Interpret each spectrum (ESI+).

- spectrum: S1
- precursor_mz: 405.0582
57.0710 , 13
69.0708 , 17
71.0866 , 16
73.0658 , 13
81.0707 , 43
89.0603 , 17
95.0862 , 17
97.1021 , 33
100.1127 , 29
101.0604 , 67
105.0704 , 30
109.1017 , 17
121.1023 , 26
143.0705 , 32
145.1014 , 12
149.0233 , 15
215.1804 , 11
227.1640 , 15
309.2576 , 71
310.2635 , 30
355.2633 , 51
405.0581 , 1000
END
By mass alone: 105.0704 C8H9+, 101.0604 C5H9O2+, 100.1127 C6H14N+, 97.1021 C7H13+, 81.0707 C6H9+. tR 14.3 min.

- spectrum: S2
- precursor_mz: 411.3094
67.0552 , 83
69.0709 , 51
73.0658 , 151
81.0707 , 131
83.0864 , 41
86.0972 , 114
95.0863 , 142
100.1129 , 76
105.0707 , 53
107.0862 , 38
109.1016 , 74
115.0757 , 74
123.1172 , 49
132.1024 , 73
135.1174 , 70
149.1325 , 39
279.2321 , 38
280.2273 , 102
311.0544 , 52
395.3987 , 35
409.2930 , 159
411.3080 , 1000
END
By mass alone: 95.0863 C7H11+, 86.0972 C5H12N+, 81.0707 C6H9+, 73.0658 C4H9O+, 67.0552 C5H7+. tR 14.2 min.

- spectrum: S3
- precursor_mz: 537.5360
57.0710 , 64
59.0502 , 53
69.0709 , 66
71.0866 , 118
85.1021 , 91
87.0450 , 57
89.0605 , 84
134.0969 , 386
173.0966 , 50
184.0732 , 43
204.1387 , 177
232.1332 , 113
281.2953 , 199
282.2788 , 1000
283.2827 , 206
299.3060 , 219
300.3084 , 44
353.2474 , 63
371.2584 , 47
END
Best ion formula, uncertain: C34H69N2O2+. tR 14.3 min.

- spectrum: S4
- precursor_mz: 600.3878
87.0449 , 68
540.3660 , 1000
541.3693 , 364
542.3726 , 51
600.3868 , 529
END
Peaks explained: 540.3660 C31H51NNaO5+, 87.0449 C4H7O2+. Best ion formula, uncertain: C33H55NNaO7+. tR 14.2 min.

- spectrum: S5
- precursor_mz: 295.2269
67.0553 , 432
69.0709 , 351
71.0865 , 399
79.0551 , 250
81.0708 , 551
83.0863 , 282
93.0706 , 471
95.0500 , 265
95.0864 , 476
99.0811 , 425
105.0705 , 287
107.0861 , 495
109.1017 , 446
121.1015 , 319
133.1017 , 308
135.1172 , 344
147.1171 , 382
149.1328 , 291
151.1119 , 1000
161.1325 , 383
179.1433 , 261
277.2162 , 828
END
Fragments: 277.2162 C18H29O2+, 151.1119 C10H15O+. Tentatively the lipid FA 18:3;O (C18H30O3, [M+H]+). tR 14.3 min.

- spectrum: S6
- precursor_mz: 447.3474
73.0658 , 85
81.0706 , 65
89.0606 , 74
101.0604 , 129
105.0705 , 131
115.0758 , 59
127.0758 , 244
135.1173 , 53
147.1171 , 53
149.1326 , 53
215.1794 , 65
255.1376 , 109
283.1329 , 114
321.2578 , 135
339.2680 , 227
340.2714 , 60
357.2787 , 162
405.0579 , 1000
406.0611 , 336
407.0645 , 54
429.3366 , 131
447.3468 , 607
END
Best ion formula, uncertain: C28H47O4+. Some main peaks are unassigned, so the spectrum may be mixed. tR 14.3 min.

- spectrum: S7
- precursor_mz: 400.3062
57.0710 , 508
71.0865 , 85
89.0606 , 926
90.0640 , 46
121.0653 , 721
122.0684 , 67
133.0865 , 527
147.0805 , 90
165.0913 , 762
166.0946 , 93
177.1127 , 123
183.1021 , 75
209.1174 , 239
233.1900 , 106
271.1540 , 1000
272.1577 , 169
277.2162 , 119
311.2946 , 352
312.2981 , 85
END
Peaks explained: 311.2946 C20H39O2+, 271.1540 C14H23O5+, 209.1174 C12H17O3+, 165.0913 C10H13O2+, 121.0653 C8H9O+, 57.0710 C4H9+. Likely Triton X-45(n=4), CC(C)(C)CC(C)(C)c1ccc(OCCOCCOCCOCCO)cc1 (C22H38O5, [M+NH4]+). Class: Benzene and substituted derivatives. tR 14.1 min.
Candidates for C22H38O5 [M+NH4]+, with the chance of each: 77% Triton X-45(n=4), CC(C)(C)CC(C)(C)c1ccc(OCCOCCOCCOCCO)cc1 | 23% other

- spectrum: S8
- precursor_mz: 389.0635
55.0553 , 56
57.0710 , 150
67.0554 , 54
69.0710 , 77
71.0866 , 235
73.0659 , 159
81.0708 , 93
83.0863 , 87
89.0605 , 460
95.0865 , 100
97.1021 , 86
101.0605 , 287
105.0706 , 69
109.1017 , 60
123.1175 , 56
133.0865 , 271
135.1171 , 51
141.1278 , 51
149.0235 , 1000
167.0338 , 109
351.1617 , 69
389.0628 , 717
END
By mass alone: 133.0865 C6H13O3+, 101.0605 C5H9O2+, 95.0865 C7H11+, 89.0605 C4H9O2+, 81.0708 C6H9+. Tentative formulas, best first: C15H18O10P+, score 0.30; C20H14NaO7+, score 0.15. tR 14.3 min.

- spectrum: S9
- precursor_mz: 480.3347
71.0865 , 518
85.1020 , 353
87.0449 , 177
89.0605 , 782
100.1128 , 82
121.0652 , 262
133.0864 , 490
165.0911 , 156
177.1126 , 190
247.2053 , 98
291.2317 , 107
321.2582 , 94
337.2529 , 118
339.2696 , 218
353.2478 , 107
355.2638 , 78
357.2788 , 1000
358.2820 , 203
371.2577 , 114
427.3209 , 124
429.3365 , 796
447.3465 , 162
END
By mass alone: 133.0864 C6H13O3+, 121.0652 C8H9O+, 89.0605 C4H9O2+, 85.1020 C6H13+, 71.0865 C5H11+. tR 14.3 min.

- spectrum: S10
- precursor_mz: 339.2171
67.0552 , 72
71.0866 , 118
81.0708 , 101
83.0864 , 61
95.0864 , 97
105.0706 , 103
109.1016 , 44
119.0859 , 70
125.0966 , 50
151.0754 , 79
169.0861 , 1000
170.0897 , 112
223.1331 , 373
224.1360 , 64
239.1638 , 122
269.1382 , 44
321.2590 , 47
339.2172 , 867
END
Peaks explained: 223.1331 C13H19O3+, 169.0861 C9H13O3+. C19H31O5+; most likely C19H30O5 as [M+H]+. No structure assigned. tR 14.3 min.

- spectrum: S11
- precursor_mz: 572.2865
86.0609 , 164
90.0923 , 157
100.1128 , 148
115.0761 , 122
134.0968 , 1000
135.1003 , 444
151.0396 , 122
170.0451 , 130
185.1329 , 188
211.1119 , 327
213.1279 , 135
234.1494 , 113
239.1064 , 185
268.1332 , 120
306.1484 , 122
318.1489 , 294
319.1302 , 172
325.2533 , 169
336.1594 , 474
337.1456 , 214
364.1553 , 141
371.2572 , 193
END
By mass alone: 134.0968 C9H12N+, 115.0761 C6H11O2+, 100.1128 C6H14N+, 90.0923 C4H12NO+, 86.0609 C4H8NO+. tR 14.3 min.

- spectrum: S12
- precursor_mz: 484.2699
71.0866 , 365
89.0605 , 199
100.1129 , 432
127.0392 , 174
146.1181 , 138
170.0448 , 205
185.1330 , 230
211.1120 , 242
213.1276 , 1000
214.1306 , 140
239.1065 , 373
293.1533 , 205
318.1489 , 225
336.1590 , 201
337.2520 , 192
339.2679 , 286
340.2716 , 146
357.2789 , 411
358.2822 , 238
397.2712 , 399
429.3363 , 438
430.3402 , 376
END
Assigned ions: 213.1276 C15H17O+, 100.1129 C6H14N+. Best ion formula, uncertain: C28H38NO6+. tR 14.3 min.

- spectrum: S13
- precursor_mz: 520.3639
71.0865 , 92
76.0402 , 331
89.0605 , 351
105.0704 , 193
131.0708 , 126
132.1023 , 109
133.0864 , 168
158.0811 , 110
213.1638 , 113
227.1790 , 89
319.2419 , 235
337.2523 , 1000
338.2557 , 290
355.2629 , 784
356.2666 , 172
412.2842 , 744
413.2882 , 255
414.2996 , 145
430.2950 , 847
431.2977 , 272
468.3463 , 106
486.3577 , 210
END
Fragments: 430.2950 C26H40NO4+, 355.2629 C24H35O2+. Best ion formula, uncertain: C30H50NO6+. tR 14.2 min.

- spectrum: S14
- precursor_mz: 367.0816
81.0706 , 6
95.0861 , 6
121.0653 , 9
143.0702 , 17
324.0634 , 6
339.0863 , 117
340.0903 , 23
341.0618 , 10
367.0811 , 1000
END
Peaks explained: 339.0863 C19H15O6+, 121.0653 C8H9O+. Best ion formula, uncertain: C20H15O7+. tR 14.2 min.
Candidates for C20H14O7 [M+H]+, with the chance of each: 23% 6,8-O-Dimethylversicolorin A, COc1cc(OC)c2c(c1)C(=O)c1cc3c(c(O)c1C2=O)C1C=COC1O3 | 6% 6-deoxybikaverin, COC1=CC(=O)c2c(cc3oc4cc(OC)cc(C)c4c(=O)c3c2O)C1=O | 71% other

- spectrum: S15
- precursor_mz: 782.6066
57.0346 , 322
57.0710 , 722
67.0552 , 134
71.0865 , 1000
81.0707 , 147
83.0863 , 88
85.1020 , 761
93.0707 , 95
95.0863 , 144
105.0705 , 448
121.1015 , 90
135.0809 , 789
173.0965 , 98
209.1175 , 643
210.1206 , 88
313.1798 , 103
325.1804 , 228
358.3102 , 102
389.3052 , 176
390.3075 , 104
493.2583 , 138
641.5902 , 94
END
Peaks explained: 135.0809 C9H11O+, 71.0865 C5H11+. Best ion formula, uncertain: C45H85NO7P+. Class: Glycerophospholipids. tR 14.3 min.

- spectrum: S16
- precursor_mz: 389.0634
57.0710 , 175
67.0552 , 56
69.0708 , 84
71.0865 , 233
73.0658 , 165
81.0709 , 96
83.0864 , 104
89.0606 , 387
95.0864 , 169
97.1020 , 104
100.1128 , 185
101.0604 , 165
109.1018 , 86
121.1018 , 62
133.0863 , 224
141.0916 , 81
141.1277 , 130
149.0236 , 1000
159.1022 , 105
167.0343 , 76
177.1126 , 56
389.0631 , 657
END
By mass alone: 133.0863 C6H13O3+, 100.1128 C6H14N+, 95.0864 C7H11+, 89.0606 C4H9O2+, 71.0865 C5H11+. tR 14.2 min.

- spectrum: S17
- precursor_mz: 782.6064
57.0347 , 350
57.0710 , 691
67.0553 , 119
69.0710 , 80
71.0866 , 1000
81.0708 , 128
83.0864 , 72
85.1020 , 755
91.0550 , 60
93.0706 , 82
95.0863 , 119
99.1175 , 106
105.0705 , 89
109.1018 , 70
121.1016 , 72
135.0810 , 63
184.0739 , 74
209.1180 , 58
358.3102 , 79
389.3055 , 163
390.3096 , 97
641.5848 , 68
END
Fragments: 85.1020 C6H13+, 71.0866 C5H11+, 57.0710 C4H9+, 57.0347 C3H5O+. Best ion formula, uncertain: C45H85NO7P+. Class: Glycerophospholipids. tR 14.2 min.

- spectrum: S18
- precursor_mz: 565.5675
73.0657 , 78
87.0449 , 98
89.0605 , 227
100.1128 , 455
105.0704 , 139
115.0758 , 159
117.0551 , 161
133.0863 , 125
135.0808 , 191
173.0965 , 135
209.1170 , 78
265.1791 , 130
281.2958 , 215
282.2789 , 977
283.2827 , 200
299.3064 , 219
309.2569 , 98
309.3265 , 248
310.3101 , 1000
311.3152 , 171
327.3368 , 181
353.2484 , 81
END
Main product ions: 327.3368 C20H43N2O+, 309.3265 C20H41N2+, 299.3064 C18H39N2O+, 281.2958 C18H37N2+, 135.0808 C9H11O+, 100.1128 C6H14N+. Best ion formula, uncertain: C36H73N2O2+. tR 14.3 min.

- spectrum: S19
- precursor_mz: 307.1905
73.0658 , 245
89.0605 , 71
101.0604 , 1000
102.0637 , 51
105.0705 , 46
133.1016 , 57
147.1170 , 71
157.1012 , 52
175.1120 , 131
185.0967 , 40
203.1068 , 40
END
Best ion formula, uncertain: C18H27O4+. The call may need more than this one scan. tR 14.3 min.

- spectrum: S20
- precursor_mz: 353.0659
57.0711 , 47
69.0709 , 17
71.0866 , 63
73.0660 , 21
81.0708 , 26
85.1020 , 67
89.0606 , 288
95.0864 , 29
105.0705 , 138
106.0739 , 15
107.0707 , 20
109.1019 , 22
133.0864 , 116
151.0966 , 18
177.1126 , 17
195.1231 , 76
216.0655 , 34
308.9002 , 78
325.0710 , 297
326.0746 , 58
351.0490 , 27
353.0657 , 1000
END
Best ion formula, uncertain: C19H13O7+. tR 14.1 min.

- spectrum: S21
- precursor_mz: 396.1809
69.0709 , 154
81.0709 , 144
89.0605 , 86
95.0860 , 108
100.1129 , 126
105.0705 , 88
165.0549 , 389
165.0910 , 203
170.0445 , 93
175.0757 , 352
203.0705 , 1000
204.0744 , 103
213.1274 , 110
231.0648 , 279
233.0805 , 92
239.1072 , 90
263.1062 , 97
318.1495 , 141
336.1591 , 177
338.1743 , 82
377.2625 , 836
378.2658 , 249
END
By mass alone: 105.0705 C8H9+, 100.1129 C6H14N+, 95.0860 C7H11+, 81.0709 C6H9+, 69.0709 C5H9+. tR 14.3 min.

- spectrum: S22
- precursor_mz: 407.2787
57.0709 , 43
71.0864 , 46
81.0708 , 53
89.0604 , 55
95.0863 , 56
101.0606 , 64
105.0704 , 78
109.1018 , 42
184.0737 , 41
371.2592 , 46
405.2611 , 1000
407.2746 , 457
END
Best ion formula, uncertain: C24H39O5+. This ion alone may not settle the call. tR 14.2 min.

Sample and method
Organism or sample type: Fusarium fujikuroi
Mass spectrometer: Q Exactive
Sample metadata: material: culture extract; medium: low-nitrogen ICI medium (6 mM NH4NO3); treatment: conditioned medium of R. solanacearum ΔrmyA mutant (no ralsolamycin)
Dataset: Fusarium
Tags: Co-Culture 10% ICI 100% ICI
